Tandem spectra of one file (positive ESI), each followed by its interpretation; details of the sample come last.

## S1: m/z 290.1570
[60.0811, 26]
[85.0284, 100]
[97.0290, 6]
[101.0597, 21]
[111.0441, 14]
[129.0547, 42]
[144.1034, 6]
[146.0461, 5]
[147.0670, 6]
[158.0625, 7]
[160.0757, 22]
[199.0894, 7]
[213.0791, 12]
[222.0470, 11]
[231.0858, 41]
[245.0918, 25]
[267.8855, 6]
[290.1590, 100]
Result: Small ions: 85.0284 C4H5O2+, 60.0811 C3H10N+. Formula: undetermined. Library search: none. It comes off at 30 s.

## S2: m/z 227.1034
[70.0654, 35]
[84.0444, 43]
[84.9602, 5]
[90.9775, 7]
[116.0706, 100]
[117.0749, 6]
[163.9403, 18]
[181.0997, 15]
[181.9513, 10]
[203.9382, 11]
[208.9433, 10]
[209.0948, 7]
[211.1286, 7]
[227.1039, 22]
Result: [M+H]+ of C10H14N2O4; a weak lead is PyroGlu-Pro, O=C1CCC(C(=O)N2CCCC2C(=O)O)N1 or something close to it. Class: Carboxylic acids and derivatives. It comes off at 33 s.
Structure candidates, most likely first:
  PyroGlu-Pro, O=C1CCC(C(=O)N2CCCC2C(=O)O)N1 as [M+H]+ (0.14)
  CC1=NC(C(=O)N2CCCC2C(=O)O)CO1 as [M+H]+ (0.05)
  Glu-Pro, NC(CCC(=O)O)C(=O)N1CCCC1C(=O)O as [M+H-H2O]+ (0.05)
  none of these (0.76)
Peak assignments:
  70.0654 = C4H8N+
  84.0444 = C4H6NO+
  116.0706 = C5H10NO2+
  227.1039 = C10H15N2O4+ (precursor)

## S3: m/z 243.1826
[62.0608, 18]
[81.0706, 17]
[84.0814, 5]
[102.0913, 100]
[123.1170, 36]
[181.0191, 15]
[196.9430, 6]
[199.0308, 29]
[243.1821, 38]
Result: Small ions: 123.1170 C9H15+, 81.0706 C6H9+, 62.0608 C2H8NO+. Candidate ion formulas, none certain: C11H23N4O2+ (score 0.11, explains 59%). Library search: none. It comes off at 117 s.

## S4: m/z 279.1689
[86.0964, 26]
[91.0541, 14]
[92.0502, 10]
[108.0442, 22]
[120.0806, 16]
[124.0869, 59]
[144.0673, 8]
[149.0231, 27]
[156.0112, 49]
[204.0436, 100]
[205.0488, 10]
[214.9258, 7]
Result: Ion formula probably C15H23N2O3+. It comes off at 127 s.

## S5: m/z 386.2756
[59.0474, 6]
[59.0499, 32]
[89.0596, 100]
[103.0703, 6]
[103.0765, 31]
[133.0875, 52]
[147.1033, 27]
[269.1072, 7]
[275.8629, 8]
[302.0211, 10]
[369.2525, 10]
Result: Small ions: 89.0596 C4H9O2+, 59.0499 C3H7O+. Formula: undetermined. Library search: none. It comes off at 151 s.

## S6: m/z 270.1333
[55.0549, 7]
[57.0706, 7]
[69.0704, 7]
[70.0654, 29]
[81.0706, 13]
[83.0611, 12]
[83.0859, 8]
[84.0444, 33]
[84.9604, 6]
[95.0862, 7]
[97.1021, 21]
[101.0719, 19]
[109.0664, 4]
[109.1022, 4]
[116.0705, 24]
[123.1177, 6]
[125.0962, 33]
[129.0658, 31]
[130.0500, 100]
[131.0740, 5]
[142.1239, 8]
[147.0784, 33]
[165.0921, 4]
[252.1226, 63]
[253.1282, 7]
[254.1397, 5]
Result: Ion C13H20NO5+, likely [M+H]+ of C13H19NO5; structure open. Class: Carboxylic acids and derivatives. A better scan would help confirm this. It comes off at 155 s.
Structure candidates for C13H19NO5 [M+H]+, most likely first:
  O=C(O)C1CCCCC1C(=O)N1CCCC1C(=O)O (in silico) (0.16)
  none of these (0.84)
Peak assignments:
  55.0549 = C4H7+
  57.0706 = C4H9+
  69.0704 = C5H9+
  70.0654 = C4H8N+
  81.0706 = C6H9+
  83.0859 = C6H11+
  84.0444 = C4H6NO+
  95.0862 = C7H11+
  97.1021 = C7H13+
  116.0705 = C5H10NO2+
  123.1177 = C9H15+
  125.0962 = C8H13O+
  130.0500 = C5H8NO3+
  252.1226 = C13H18NO4+

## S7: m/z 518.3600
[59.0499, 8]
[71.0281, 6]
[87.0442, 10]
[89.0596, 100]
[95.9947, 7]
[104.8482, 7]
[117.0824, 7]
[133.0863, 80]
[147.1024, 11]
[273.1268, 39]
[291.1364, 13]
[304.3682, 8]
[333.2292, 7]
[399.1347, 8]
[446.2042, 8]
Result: Small ions: 147.1024 C7H15O3+, 133.0863 C6H13O3+, 89.0596 C4H9O2+, 87.0442 C4H7O2+, 59.0499 C3H7O+. Formula: undetermined. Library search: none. It comes off at 169 s.

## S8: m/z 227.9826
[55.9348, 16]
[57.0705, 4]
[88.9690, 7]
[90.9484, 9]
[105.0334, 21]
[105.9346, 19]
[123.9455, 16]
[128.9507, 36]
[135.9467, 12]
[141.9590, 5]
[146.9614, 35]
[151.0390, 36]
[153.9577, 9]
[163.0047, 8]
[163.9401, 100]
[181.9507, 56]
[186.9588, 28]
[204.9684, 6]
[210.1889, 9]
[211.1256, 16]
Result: Likely inorganic or metal-containing ion. It comes off at 182 s.

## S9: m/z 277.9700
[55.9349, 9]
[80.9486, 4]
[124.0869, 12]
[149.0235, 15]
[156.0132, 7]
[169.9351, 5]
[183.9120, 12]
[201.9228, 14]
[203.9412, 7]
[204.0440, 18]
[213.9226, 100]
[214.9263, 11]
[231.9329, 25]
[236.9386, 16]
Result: Likely inorganic or metal-containing ion. It comes off at 185 s.

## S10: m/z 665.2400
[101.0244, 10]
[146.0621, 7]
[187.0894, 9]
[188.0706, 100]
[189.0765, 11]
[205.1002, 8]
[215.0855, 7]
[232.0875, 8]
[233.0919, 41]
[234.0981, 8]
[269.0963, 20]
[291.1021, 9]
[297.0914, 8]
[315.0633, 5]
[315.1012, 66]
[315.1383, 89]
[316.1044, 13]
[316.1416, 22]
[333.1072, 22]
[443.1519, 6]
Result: Ion formula probably C30H42NaO15+. Another ion of the same compound would help confirm this. It comes off at 220 s.

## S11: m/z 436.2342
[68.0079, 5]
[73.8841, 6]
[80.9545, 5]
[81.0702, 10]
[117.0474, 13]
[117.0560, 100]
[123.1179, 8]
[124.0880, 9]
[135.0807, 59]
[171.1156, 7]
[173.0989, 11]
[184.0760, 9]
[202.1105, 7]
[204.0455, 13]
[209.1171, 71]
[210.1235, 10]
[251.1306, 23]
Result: Small ions: 135.0807 C9H11O+, 81.0702 C6H9+. Formula: undetermined. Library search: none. It comes off at 233 s.

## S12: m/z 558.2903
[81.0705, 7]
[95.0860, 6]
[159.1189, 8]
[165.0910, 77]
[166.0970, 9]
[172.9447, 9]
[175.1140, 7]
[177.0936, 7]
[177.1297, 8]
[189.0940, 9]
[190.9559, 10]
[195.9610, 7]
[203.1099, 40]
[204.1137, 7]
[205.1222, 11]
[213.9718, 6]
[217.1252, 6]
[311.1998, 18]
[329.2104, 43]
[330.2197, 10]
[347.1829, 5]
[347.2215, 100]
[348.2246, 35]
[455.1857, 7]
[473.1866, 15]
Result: Ion C27H44NO11+, likely [M+NH4]+ of C27H40O11; structure open. A better scan would help confirm this. It comes off at 239 s.
Peak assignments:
  81.0705 = C6H9+
  95.0860 = C7H11+
  165.0910 = C10H13O2+
  205.1222 = C13H17O2+
  329.2104 = C21H29O3+
  330.2197 = C24H28N+
  347.2215 = C21H31O4+
  473.1866 = C21H31NO11+•

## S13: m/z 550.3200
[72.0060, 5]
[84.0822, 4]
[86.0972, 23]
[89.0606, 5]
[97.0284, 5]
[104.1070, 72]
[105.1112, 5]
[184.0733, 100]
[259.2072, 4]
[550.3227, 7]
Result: Small ions: 104.1070 C5H14NO+, 86.0972 C5H12N+. Formula: undetermined. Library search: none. It comes off at 245 s.

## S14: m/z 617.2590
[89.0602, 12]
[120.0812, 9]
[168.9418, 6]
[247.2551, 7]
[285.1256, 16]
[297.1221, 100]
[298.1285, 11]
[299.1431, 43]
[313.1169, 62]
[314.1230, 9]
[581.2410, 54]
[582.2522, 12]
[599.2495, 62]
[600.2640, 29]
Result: Losses from the precursor: H2O to 599.2495. Small ions: 120.0812 C8H10N+, 89.0602 C4H9O2+. Candidate ion formulas, none certain: C33H42KN2O7+ (score 0.26, explains 89%). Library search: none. It comes off at 253 s.

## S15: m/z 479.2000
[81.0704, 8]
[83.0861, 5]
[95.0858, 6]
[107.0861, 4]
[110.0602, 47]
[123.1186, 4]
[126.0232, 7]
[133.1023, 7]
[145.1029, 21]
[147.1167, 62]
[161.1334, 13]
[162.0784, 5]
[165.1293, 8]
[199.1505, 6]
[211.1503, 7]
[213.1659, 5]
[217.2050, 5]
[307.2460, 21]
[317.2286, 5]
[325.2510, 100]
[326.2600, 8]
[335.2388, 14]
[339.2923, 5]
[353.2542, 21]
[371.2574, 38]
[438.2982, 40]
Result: Small ions: 161.1334 C12H17+, 147.1167 C11H15+, 110.0602 C6H8NO+, 95.0858 C7H11+, 81.0704 C6H9+. Formula: undetermined. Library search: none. It comes off at 262 s.

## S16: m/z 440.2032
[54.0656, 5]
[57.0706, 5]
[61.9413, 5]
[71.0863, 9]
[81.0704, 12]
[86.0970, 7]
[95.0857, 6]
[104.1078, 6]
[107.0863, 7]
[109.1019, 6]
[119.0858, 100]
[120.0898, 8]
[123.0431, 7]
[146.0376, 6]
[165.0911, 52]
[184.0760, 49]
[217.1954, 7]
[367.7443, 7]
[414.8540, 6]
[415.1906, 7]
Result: Small ions: 119.0858 C9H11+, 109.1019 C8H13+, 107.0863 C8H11+, 104.1078 C5H14NO+, 95.0857 C7H11+, 86.0970 C5H12N+, 81.0704 C6H9+, 71.0863 C5H11+, 57.0706 C4H9+. Formula: undetermined. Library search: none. It comes off at 290 s.

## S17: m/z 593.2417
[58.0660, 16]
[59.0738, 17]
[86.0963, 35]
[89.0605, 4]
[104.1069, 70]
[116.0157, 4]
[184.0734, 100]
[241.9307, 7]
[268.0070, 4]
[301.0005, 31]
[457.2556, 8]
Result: Small ions: 104.1069 C5H14NO+, 86.0963 C5H12N+, 58.0660 C3H8N+. Formula: undetermined. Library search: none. It comes off at 297 s.

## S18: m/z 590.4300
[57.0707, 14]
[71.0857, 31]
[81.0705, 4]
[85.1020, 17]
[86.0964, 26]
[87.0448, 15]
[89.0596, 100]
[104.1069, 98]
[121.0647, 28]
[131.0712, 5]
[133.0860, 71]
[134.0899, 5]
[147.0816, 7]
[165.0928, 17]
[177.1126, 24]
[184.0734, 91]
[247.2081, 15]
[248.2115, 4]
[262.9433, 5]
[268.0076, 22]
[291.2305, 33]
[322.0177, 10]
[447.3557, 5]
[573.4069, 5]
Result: Small ions: 104.1069 C5H14NO+, 89.0596 C4H9O2+, 87.0448 C4H7O2+, 86.0964 C5H12N+, 85.1020 C6H13+, 71.0857 C5H11+, 57.0707 C4H9+. Formula: undetermined. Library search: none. It comes off at 315 s.

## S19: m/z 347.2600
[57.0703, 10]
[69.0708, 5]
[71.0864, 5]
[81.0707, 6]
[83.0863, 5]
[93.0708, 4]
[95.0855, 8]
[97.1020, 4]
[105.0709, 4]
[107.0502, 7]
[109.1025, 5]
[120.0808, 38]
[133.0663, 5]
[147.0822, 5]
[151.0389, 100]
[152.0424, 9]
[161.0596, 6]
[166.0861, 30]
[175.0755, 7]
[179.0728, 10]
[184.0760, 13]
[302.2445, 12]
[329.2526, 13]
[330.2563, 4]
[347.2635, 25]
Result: Small ions: 120.0808 C8H10N+, 95.0855 C7H11+, 81.0707 C6H9+, 69.0708 C5H9+, 57.0703 C4H9+. Formula: undetermined. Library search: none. It comes off at 318 s.

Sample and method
Sample origin: Homo sapiens
Instrument: Q Exactive
Preparation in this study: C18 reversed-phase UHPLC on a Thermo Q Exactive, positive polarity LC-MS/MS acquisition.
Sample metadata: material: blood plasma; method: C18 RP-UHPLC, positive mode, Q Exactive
Study: ONR HumanStudy
Repository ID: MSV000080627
